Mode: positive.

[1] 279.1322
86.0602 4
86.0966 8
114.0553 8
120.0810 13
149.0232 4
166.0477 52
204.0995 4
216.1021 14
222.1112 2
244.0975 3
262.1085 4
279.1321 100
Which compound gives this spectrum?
Likely formula C12H20N2O4 ([M+Na]+, ion C12H20N2NaO4+). Class: Carboxylic acids and derivatives. Another ion of the same compound would help confirm this. Confidence 0.88. Elutes at 2.2 min.
Assigned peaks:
  86.0602 C4H8NO+
  86.0966 C5H12N+
  114.0553 C5H8NO2+
  120.0810 C8H10N+
  149.0232 C8H5O3+
  166.0477 C6H9NNaO3+
  204.0995 C10H15NNaO2+ loss of C2H5NO2
  279.1321 C12H20N2NaO4+ (precursor)

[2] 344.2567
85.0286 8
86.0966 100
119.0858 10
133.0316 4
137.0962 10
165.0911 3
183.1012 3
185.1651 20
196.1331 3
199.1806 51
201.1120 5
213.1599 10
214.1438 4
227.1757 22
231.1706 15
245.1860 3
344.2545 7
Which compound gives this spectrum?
[M+H]+ of C17H33N3O4; a weak lead is Leu-Ile-Val, CCC(C)C(NC(=O)C(N)CC(C)C)C(=O)NC(C(=O)O)C(C)C or something close to it. Confidence 0.51. Elutes at 2.3 min.
Assigned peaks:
  85.0286 C4H5O2+
  86.0966 C5H12N+
  119.0858 C9H11+
  137.0962 C9H13O+
  185.1651 C10H21N2O+
  199.1806 C11H23N2O+
  201.1120 C10H17O4+
  213.1599 C11H21N2O2+
  227.1757 C12H23N2O2+
  231.1706 C11H23N2O3+
  344.2545 C17H34N3O4+ (precursor)
Structure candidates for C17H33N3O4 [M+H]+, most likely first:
  Ile-Ile-Val, CCC(C)C(N)C(=O)NC(C(=O)NC(C(=O)O)C(C)C)C(C)CC, p=18%
  Leu-Ile-Val, CCC(C)C(NC(=O)C(N)CC(C)C)C(=O)NC(C(=O)O)C(C)C, p=7%
  Ile-Leu-Val, CCC(C)C(N)C(=O)NC(CC(C)C)C(=O)NC(C(=O)O)C(C)C, p=7%
  Leu-Leu-Val, CC(C)CC(N)C(=O)NC(CC(C)C)C(=O)NC(C(=O)O)C(C)C, p=5%
  other, p=63%

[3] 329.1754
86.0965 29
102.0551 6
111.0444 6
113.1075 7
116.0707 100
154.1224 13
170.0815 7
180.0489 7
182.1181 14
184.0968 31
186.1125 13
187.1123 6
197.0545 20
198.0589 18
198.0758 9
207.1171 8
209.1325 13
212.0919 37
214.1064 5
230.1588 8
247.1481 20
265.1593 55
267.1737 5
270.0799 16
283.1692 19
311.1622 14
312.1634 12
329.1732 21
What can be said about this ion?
Neutral losses: CH2O2 to 283.1692, CH2O2 + H2O to 265.1593. Low-mass fragments fit 116.0707 C5H10NO2+, 113.1075 C6H13N2+, 111.0444 C6H7O2+, 102.0551 C4H8NO2+, 86.0965 C5H12N+. Often a marker: 86.0965 (leucine or isoleucine immonium); isomers are possible. Elutes at 2.3 min.

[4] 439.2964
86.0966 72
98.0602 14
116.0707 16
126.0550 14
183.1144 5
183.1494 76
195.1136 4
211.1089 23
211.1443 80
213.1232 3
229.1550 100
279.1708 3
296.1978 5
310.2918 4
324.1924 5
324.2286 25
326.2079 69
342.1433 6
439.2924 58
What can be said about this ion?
Low-mass fragments fit 126.0550 C6H8NO2+, 116.0707 C5H10NO2+, 98.0602 C5H8NO+, 86.0966 C5H12N+. Often a marker: 86.0966 (leucine or isoleucine immonium); isomers are possible. Formula candidates: C27H39N2O3+ 0.45. Elutes at 2.3 min.

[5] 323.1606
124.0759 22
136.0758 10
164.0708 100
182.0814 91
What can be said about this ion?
Ion formula probably C16H23N2O5+. Confidence 0.51. Elutes at 2.3 min.
Assigned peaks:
  124.0759 C7H10NO+
  136.0758 C8H10NO+
  164.0708 C9H10NO2+
  182.0814 C9H12NO3+

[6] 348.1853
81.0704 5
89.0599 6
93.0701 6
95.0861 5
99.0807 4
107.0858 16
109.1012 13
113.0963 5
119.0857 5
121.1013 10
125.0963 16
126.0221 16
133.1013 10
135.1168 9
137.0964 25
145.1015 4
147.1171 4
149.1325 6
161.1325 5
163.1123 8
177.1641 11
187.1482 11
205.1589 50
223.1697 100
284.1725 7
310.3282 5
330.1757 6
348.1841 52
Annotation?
Likely formula C16H29NO5S ([M+H]+, ion C16H30NO5S+). Confidence 0.75. Elutes at 2.3 min.
Assigned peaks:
  81.0704 C6H9+
  89.0599 C4H9O2+
  93.0701 C7H9+
  95.0861 C7H11+
  99.0807 C6H11O+
  107.0858 C8H11+
  109.1012 C8H13+
  113.0963 C7H13O+
  119.0857 C9H11+
  121.1013 C9H13+
  125.0963 C8H13O+
  126.0221 C2H8NO3S+
  133.1013 C10H13+
  135.1168 C10H15+
  137.0964 C9H13O+
  145.1015 C11H13+
  147.1171 C11H15+
  149.1325 C11H17+
  161.1325 C12H17+
  163.1123 C11H15O+
  177.1641 C13H21+
  187.1482 C14H19+
  205.1589 C14H21O+
  223.1697 C14H23O2+
  348.1841 C16H30NO5S+ (precursor)

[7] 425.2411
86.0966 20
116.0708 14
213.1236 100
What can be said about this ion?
Ion formula probably C20H33N4O6+. Class: Polypeptides. Confidence 0.80. Elutes at 2.3 min.
Assigned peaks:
  86.0966 C5H12N+
  116.0708 C5H10NO2+
  213.1236 C10H17N2O3+

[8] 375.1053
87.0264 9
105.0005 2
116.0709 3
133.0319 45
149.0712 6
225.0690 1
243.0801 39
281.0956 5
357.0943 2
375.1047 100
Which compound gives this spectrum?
Low-mass fragments fit 116.0709 C5H10NO2+. Formula candidates: C15H23N2O5S2+ 0.45. Elutes at 2.3 min.

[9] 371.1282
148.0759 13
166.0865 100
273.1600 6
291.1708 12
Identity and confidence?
Neutral losses: SO3 to 291.1708. Formula candidates: C16H23N2O6S+ 0.39. Elutes at 2.4 min.

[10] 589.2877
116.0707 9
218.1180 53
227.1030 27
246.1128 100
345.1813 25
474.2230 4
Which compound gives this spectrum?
Ion formula probably C29H41N4O9+. Confidence 0.69. Elutes at 2.5 min.
Assigned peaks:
  116.0707 C5H10NO2+
  218.1180 C13H16NO2+
  227.1030 C10H15N2O4+
  246.1128 C14H16NO3+
  345.1813 C19H25N2O4+

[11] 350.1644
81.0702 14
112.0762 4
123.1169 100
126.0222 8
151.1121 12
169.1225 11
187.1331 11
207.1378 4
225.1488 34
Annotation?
Formula candidates: C15H28NO6S+ 0.77. Top candidate: [M+H]+ of C15H27NO6S. Assuming C15H28NO6S+: main product ions: 225.1488 C13H21O3+, 207.1378 C13H19O2+, 187.1331 C10H19O3+, 169.1225 C10H17O2+, 151.1121 C10H15O+, 126.0222 C2H8NO3S+, 123.1169 C9H15+, 81.0702 C6H9+. Elutes at 2.5 min.

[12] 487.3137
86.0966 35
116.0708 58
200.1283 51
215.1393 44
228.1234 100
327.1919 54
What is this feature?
Low-mass fragments fit 116.0708 C5H10NO2+, 86.0966 C5H12N+. Often a marker: 86.0966 (leucine or isoleucine immonium); isomers are possible. Formula candidates: C23H43N4O7+ 0.20. Elutes at 2.5 min.

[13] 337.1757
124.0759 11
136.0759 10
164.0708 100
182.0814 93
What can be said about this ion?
Ion formula probably C17H25N2O5+. Another ion of the same compound would help confirm this. Confidence 0.82. Elutes at 2.6 min.
Assigned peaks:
  124.0759 C7H10NO+
  136.0759 C8H10NO+
  164.0708 C9H10NO2+
  182.0814 C9H12NO3+

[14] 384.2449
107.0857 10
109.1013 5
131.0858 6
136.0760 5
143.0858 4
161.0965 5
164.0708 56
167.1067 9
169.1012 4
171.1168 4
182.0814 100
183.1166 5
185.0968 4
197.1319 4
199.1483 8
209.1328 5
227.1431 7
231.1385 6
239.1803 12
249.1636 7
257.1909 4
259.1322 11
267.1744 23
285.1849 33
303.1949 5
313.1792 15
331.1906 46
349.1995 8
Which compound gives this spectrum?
Low-mass fragments fit 131.0858 C10H11+, 107.0857 C8H11+. Elutes at 2.6 min.

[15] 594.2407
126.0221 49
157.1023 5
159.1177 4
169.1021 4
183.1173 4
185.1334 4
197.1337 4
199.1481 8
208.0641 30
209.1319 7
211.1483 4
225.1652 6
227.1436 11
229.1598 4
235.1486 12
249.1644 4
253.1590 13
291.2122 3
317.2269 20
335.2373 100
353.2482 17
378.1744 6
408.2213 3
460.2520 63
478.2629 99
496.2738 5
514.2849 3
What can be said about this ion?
Likely formula C26H43NO10S2 ([M+H]+, ion C26H44NO10S2+). Class: Steroids and steroid derivatives. Confidence 0.82. Elutes at 2.7 min.
Assigned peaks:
  126.0221 C2H8NO3S+
  157.1023 C12H13+
  169.1021 C13H13+
  199.1481 C15H19+
  208.0641 C7H14NO4S+
  209.1319 C16H17+
  227.1436 C16H19O+
  229.1598 C16H21O+
  235.1486 C18H19+
  249.1644 C19H21+
  253.1590 C18H21O+
  317.2269 C24H29+
  335.2373 C24H31O+
  353.2482 C24H33O2+
  378.1744 C20H28NO4S+
  496.2738 C26H42NO6S+ loss of H2O4S
Structure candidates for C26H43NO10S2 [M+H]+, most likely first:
  CC(CCC(=O)NCCS(=O)(=O)O)C1CCC2C3C(OS(=O)(=O)O)CC4CC(=O)CCC4(C)C3CC(O)C12C (in silico), p=10%
  CC(CCC(=O)NCCS(=O)(=O)O)C1CCC2C3C(=O)CC4CC(OS(=O)(=O)O)CCC4(C)C3CC(O)C12C (in silico), p=4%
  CC(CCC(=O)NCCS(=O)(=O)O)C1CCC2C3C(O)CC4CC(=O)CCC4(C)C3CC(OS(=O)(=O)O)C12C (in silico), p=3%
  other, p=83%

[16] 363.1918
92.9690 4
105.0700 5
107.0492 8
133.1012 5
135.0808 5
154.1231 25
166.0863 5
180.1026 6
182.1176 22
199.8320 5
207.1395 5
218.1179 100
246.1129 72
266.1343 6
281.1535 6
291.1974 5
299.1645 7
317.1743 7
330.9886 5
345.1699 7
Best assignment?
Low-mass fragments fit 154.1231 C9H16NO+, 133.1012 C10H13+, 107.0492 C7H7O+, 105.0700 C8H9+. Formula candidates: C19H27N2O5+ 0.48. Elutes at 2.7 min.

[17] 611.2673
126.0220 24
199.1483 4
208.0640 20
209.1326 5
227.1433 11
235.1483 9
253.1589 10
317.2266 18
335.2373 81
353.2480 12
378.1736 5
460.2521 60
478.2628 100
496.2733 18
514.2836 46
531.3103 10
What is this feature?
Likely formula C26H43NO10S2 ([M+NH4]+, ion C26H47N2O10S2+). Confidence 0.83. Elutes at 2.7 min.
Assigned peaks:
  126.0220 C2H8NO3S+
  208.0640 C7H14NO4S+
  227.1433 C16H19O+
  514.2836 C26H44NO7S+ loss of H3NO3S
  531.3103 C26H47N2O7S+ loss of SO3
Structure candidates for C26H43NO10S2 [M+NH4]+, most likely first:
  CC(CCC(=O)NCCS(=O)(=O)O)C1CCC2C3C(=O)CC4CC(OS(=O)(=O)O)CCC4(C)C3CC(O)C12C (in silico), p=6%
  CC(CCC(=O)NCCS(=O)(=O)O)C1CCC2C3C(OS(=O)(=O)O)CC4CC(=O)CCC4(C)C3CC(O)C12C (in silico), p=4%
  other, p=90%

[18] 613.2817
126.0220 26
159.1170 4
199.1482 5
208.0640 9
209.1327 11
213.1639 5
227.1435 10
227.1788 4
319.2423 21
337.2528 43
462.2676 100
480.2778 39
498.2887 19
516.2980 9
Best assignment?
Composition C26H49N2O10S2+; not identified further. Elutes at 2.7 min.

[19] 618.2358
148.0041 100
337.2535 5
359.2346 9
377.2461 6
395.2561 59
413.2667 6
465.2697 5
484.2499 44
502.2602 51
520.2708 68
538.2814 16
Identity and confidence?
[M+Na]+ of C26H45NO10S2; a weak lead is 3-Sulfocholyltaurine, CC(CCC(=O)NCCS(=O)(=O)O)C1CCC2C3C(O)CC4CC(OS(=O)(=O)O)CCC4(C)C3CC(O)C12C or something close to it. Class: Steroids and steroid derivatives. Confidence 0.52. Elutes at 2.7 min.
Assigned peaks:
  413.2667 C24H38NaO4+
  484.2499 C25H40O7S+•
  502.2602 C25H42O8S+•
  520.2708 C26H43NNaO6S+ loss of H2O4S
  538.2814 C26H45NNaO7S+ loss of SO3
Structure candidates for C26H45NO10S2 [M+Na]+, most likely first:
  3-Sulfocholyltaurine, CC(CCC(=O)NCCS(=O)(=O)O)C1CCC2C3C(O)CC4CC(OS(=O)(=O)O)CCC4(C)C3CC(O)C12C, p=14%
  CC(CCC(=O)NCCS(=O)(=O)O)C1CCC2C3C(OS(=O)(=O)O)CC4CC(O)CCC4(C)C3CC(O)C12C, p=9%
  CC(CCC(=O)NCCS(=O)(=O)O)C1CCC2C3C(OS(=O)(=O)O)C(O)C4CC(O)CCC4(C)C3CCC12C, p=7%
  other, p=70%

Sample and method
Sample origin: Mus musculus
Instrument: Q Exactive
Material: feces
Project: IHCair BSH mouse fecal QE
